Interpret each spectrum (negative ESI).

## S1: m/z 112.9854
68.995/100 CF3-, 112.985/2 C2F3O2- precursor
Result: Likely Trifluoroacetic acid, O=C(O)C(F)(F)F (C2HF3O2, [M-H]-). Likely class: Carboxylic acids and derivatives. Confidence 0.81. RT 12.2 min. CE 35.
Ranked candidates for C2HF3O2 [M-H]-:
  Trifluoroacetic acid, O=C(O)C(F)(F)F, p=0.81
  something else, p=0.19

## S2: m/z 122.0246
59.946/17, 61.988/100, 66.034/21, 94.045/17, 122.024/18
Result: Composition C6H4NO2-; not identified further. A better scan would help confirm this. Much of the strong signal is not assigned to this ion. RT 12.5 min. CE 35.

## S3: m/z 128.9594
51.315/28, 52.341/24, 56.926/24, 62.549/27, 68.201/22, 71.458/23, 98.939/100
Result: Reads as inorganic or metal-containing ion. A better scan would help confirm this. Confidence 0.78. RT 12.3 min. CE 35.

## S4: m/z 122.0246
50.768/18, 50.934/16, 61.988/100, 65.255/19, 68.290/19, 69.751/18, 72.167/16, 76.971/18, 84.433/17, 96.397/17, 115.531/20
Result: Tentative composition C6H4NO2-. A better scan would help confirm this. Much of the strong signal is not assigned to this ion. RT 12.6 min. CE 35.

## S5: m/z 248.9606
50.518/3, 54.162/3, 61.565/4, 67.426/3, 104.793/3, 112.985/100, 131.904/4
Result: Reads as inorganic or metal-containing ion. A better scan would help confirm this. Confidence 0.78. RT 12.2 min. CE 35.

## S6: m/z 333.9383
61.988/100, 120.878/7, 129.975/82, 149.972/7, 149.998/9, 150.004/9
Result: Probably not a sample metabolite as such: salt cluster ion, C4NO7F6Na2-. Confidence 0.97. RT 12.3 min. CE 35.

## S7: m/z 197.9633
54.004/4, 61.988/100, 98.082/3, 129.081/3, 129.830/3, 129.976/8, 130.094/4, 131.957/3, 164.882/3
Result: Candidate ion formulas, none certain: C4H5ClNO4S- 0.20. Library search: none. RT 12.5 min. CE 35.

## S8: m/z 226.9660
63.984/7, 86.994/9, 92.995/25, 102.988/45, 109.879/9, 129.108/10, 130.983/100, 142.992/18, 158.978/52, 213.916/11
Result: Reads as inorganic or metal-containing ion. A better scan would help confirm this. Confidence 0.78. RT 12.2 min. CE 35.

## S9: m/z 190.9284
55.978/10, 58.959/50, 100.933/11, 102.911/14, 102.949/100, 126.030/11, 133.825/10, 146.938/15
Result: Reads as inorganic or metal-containing ion. Confidence 0.80. RT 12.3 min. CE 35.

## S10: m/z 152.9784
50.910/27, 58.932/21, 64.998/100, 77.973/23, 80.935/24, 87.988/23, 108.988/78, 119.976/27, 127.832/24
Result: Reads as inorganic or metal-containing ion. A better scan would help confirm this. Confidence 0.78. RT 12.6 min. CE 35.

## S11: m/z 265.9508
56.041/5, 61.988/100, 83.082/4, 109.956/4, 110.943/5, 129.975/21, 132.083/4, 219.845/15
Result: Probably not a sample metabolite as such: salt cluster ion, C3H3NO9Na3-. Confidence 0.97. RT 12.3 min. CE 35.

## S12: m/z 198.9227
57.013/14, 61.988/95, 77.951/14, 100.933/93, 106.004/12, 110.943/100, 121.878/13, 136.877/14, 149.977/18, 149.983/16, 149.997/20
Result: Reads as inorganic or metal-containing ion. Confidence 0.80. RT 12.2 min. CE 35.

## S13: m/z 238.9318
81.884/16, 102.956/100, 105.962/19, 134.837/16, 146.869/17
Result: Reads as inorganic or metal-containing ion. Confidence 0.65. RT 12.4 min. CE 35.

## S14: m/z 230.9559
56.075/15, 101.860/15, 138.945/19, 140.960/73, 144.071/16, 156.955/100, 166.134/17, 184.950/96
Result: Reads as inorganic or metal-containing ion. A better scan would help confirm this. Confidence 0.78. RT 12.5 min. CE 35.

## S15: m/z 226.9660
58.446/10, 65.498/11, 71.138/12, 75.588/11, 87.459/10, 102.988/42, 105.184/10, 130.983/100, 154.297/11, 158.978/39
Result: Reads as inorganic or metal-containing ion. A better scan would help confirm this. Confidence 0.78. RT 12.5 min. CE 35.

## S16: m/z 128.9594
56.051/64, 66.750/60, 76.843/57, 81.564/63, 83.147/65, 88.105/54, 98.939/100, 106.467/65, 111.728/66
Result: Reads as inorganic or metal-containing ion. A better scan would help confirm this. Confidence 0.78. RT 12.4 min. CE 35.

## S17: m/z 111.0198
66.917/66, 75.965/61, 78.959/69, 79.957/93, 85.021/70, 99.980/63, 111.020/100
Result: Reads as inorganic or metal-containing ion. Confidence 0.65. RT 12.4 min. CE 35.

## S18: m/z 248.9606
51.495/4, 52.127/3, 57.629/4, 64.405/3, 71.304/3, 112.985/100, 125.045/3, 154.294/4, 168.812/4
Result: Reads as inorganic or metal-containing ion. A better scan would help confirm this. Confidence 0.78. RT 12.5 min. CE 35.

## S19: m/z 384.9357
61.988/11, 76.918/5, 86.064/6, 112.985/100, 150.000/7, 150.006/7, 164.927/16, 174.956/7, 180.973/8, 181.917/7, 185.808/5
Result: Reads as inorganic or metal-containing ion. Confidence 0.80. RT 12.3 min. CE 35.

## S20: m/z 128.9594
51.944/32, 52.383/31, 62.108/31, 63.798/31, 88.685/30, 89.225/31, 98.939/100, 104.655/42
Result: Reads as inorganic or metal-containing ion. A better scan would help confirm this. Confidence 0.78. RT 12.4 min. CE 35.

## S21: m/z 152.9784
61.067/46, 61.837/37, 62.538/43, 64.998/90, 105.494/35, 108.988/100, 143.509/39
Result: Reads as inorganic or metal-containing ion. A better scan would help confirm this. Confidence 0.78. RT 12.5 min. CE 35.

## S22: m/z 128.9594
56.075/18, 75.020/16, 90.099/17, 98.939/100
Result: Reads as inorganic or metal-containing ion. A better scan would help confirm this. Confidence 0.78. RT 12.2 min. CE 35.

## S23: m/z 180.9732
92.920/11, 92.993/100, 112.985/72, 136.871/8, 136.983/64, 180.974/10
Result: Reads as inorganic or metal-containing ion. Confidence 0.80. RT 12.6 min. CE 35.

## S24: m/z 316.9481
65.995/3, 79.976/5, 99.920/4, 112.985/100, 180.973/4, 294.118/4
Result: Reads as inorganic or metal-containing ion. Confidence 0.65. RT 12.7 min. CE 35.

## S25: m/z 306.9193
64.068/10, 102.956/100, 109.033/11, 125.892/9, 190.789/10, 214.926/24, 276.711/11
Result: Reads as inorganic or metal-containing ion. Confidence 0.65. RT 12.4 min. CE 35.

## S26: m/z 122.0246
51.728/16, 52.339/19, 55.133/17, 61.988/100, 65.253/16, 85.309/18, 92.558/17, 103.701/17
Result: Composition C6H4NO2-; not identified further. A better scan would help confirm this. Much of the strong signal is not assigned to this ion. RT 12.4 min. CE 35.

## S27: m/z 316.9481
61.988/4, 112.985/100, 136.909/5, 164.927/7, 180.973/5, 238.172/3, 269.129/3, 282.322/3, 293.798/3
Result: Reads as inorganic or metal-containing ion. Confidence 0.80. RT 12.3 min. CE 35.

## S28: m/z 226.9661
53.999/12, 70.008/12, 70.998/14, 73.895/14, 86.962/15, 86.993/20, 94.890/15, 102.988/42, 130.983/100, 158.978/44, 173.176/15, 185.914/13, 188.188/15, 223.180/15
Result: Reads as inorganic or metal-containing ion. A better scan would help confirm this. Confidence 0.78. RT 12.7 min. CE 35.

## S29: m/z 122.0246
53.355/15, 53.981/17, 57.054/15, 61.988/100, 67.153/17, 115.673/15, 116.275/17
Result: Tentative composition C6H4NO2-. A better scan would help confirm this. Much of the strong signal is not assigned to this ion. RT 12.3 min. CE 35.

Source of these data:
Sample origin: Vibrio cholerae
MS platform: Thermo Fusion Orbitrap
Strain: N16961 background
Material: bacterial cells
Method: rp neg
Sample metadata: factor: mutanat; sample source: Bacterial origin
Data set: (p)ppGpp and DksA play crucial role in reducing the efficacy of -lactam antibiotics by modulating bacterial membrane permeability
